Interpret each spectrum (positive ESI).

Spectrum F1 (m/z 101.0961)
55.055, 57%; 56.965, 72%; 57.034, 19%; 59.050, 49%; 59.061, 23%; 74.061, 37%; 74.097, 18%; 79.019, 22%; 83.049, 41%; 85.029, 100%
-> Best ion formula, uncertain: C6H13O+. This scan alone may not settle the call. Some main peaks are unassigned, so the spectrum may be mixed. Eluted at 8.5 min.

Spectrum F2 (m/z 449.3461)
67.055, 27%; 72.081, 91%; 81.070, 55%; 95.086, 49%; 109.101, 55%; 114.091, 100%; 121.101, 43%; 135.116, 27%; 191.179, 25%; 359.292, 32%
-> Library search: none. Tentative formulas, best first: C25H45N4O3+ (score 0.27, explains 100%). By mass alone: 135.116 C10H15+, 121.101 C9H13+, 114.091 C6H12NO+, 109.101 C8H13+, 95.086 C7H11+, 81.070 C6H9+, 72.081 C4H10N+, 67.055 C5H7+. Eluted at 8.5 min.

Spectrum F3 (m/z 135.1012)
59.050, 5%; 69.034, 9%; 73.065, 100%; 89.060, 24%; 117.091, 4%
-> [M+H]+ of C6H14O3, probably 2-(2-Ethoxyethoxy)ethanol, CCOCCOCCO. Likely class: Organooxygen compounds. Confidence 0.80. Eluted at 8.5 min.
Peak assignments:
- 59.050 = C3H7O+ loss of C3H8O2
- 69.034 = C4H5O+ loss of C2H10O2
- 73.065 = C4H9O+ (piece *CCOCC)
- 89.060 = C4H9O2+ loss of C2H6O
Ranked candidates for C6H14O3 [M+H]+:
- 2-(2-Ethoxyethoxy)ethanol, CCOCCOCCO 80%
- other 20%

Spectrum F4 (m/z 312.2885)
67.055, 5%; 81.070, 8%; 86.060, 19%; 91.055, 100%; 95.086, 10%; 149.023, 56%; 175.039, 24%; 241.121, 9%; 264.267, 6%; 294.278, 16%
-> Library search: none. No confident formula. Precursor loses H2O to 294.278. By mass alone: 95.086 C7H11+, 91.055 C7H7+, 86.060 C4H8NO+, 81.070 C6H9+, 67.055 C5H7+. Eluted at 8.6 min.

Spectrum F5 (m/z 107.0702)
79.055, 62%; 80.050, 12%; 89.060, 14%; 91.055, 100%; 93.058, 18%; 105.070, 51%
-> Ion C4H11O3+, likely [M+H]+ of C4H10O3; structure open. Some main peaks are unassigned, so the spectrum may be mixed. Eluted at 8.6 min.

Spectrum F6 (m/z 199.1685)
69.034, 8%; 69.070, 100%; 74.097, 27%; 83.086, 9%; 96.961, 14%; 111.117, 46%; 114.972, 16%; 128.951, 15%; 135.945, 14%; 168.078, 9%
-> Ion C12H23O2+, likely [M+H]+ of C12H22O2; structure open. Confidence 0.88. Eluted at 8.6 min.
Peak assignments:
- 69.034 = C4H5O+ loss of C8H18O
- 69.070 = C5H9+ loss of C7H14O2
- 83.086 = C6H11+ loss of C6H12O2
- 111.117 = C8H15+ loss of C4H8O2

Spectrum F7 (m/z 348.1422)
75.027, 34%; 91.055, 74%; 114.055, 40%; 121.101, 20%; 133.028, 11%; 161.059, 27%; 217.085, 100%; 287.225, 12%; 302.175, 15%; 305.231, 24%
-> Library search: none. Tentative formulas, best first: C18H22NO6+ (score 0.49, explains 71%). By mass alone: 121.101 C9H13+, 114.055 C5H8NO2+, 91.055 C7H7+. Eluted at 8.7 min.

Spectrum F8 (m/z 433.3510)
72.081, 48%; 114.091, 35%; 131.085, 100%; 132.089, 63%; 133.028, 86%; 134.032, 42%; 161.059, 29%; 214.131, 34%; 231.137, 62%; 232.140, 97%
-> Best ion formula, uncertain: C24H49O6+. This scan alone may not settle the call. Eluted at 8.7 min.

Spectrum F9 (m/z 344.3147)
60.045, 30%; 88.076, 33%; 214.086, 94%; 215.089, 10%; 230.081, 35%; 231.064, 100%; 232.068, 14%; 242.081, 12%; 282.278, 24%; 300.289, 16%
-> Composition C20H42NO3+; not identified further. Some main peaks are unassigned, so the spectrum may be mixed. Eluted at 8.7 min.

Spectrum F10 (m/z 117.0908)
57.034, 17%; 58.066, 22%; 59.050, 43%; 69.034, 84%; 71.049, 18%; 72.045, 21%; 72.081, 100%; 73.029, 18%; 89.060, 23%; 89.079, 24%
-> Ion C6H13O2+, likely [M+H]+ of C6H12O2; structure open. Confidence 0.77. Eluted at 8.7 min.
Peak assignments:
- 57.034 = C3H5O+ loss of C3H8O
- 59.050 = C3H7O+ loss of C3H6O
- 69.034 = C4H5O+ loss of C2H8O
- 71.049 = C4H7O+ loss of C2H6O
- 73.029 = C3H5O2+ loss of C3H8
- 89.060 = C4H9O2+ loss of C2H4
Ranked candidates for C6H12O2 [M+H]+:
- Diacetone alcohol, CC(=O)CC(C)(C)O 21%
- other 79%

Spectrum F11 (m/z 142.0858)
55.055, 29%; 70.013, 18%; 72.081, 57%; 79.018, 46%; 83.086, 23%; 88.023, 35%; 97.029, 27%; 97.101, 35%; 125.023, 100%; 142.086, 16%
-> Composition C7H12NO2+; not identified further. Eluted at 8.7 min.

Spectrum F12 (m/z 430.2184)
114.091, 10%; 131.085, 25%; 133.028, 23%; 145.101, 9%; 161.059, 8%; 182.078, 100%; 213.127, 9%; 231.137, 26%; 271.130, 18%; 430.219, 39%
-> [M+Na]+ of C22H33NO6; a weak lead is Berkedrimane B, CC(=O)NC(C(=O)OC1CCC(C)(C)C2CC=C3C(=O)OCC3(O)C12C)C(C)C or something close to it. Confidence 0.61. Eluted at 8.8 min.
Peak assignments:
- 114.091 = C6H12NO+
- 131.085 = C10H11+
- 133.028 = C8H5O2+
- 145.101 = C11H13+
- 161.059 = C10H9O2+
- 182.078 = C7H13NNaO3+
- 213.127 = C15H17O+
- 231.137 = C15H19O2+ loss of C7H14NNaO4
- 271.130 = C15H20NaO3+ loss of C7H13NO3
- 430.219 = precursor
Ranked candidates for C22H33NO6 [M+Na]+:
- Berkedrimane B, CC(=O)NC(C(=O)OC1CCC(C)(C)C2CC=C3C(=O)OCC3(O)C12C)C(C)C 49%
- Minioluteumide E, CC(=O)NC(C(=O)OC1CC2C(C)(C)CCC(O)C2(C)C2=C1C(=O)OC2)C(C)C 10%
- Minioluteumide D, CC(=O)NC(C(=O)OC1CCC(C)(C)C2CC(O)C3=C(COC3=O)C12C)C(C)C 5%
- other 36%

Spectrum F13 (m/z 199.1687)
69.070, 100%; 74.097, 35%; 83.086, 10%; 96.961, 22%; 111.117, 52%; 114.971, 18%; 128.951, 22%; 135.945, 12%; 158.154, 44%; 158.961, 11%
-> Ion C12H23O2+, likely [M+H]+ of C12H22O2; structure open. Eluted at 8.8 min.

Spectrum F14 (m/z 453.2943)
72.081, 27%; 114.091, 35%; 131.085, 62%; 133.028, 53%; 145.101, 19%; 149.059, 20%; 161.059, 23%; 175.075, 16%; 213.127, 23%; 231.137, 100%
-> Best ion formula, uncertain: C24H41N2O6+. Another ion of the same compound would help confirm this. Confidence 0.86. Eluted at 8.8 min.
Peak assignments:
- 72.081 = C4H10N+
- 114.091 = C6H12NO+
- 131.085 = C10H11+
- 133.028 = C8H5O2+
- 145.101 = C11H13+
- 149.059 = C9H9O2+
- 161.059 = C10H9O2+
- 175.075 = C11H11O2+
- 213.127 = C15H17O+
- 231.137 = C15H19O2+

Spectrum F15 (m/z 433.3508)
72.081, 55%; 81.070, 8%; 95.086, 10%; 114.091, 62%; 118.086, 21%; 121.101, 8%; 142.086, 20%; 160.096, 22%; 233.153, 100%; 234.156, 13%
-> Best ion formula, uncertain: C24H49O6+. This scan alone may not settle the call. Some main peaks are unassigned, so the spectrum may be mixed. Eluted at 8.9 min.

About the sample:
The study covers: Bacteria, Fungi
Instrument: Q Exactive Plus
Material: building material coupon swab
Setting: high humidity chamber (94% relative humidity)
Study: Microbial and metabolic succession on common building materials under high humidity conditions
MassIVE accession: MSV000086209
